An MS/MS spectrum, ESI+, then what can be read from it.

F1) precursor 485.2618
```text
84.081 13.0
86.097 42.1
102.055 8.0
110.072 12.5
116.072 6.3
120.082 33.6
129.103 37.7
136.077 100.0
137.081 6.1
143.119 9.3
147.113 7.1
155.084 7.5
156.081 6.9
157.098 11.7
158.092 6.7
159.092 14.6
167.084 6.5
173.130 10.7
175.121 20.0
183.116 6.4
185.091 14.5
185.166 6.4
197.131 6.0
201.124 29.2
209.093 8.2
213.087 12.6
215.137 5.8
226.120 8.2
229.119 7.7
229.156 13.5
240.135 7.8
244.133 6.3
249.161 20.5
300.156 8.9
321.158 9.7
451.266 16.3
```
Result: Ranked ion formulas (unconfirmed): C22H37N4O8+ (91% of fragment height). By mass alone: 159.092 C10H11N2+, 156.081 C11H10N+, 147.113 C6H15N2O2+, 110.072 C5H8N3+, 102.055 C4H8NO2+, 86.097 C5H12N+, 84.081 C5H10N+. RT 4.0 min.

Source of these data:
Source: Kyphosus
Mass spectrometer: maXis
Study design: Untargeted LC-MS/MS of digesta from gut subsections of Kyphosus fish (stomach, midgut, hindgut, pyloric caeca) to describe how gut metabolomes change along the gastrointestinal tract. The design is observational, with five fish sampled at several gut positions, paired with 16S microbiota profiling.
This injection: material: gut digesta; method: polar C18, ESI positive, DDA, maXis HD; gut section: pyloric caeca; extract: 50% MeOH/H2O
Study: Fishgut Samples from Kona June 2019
Accession: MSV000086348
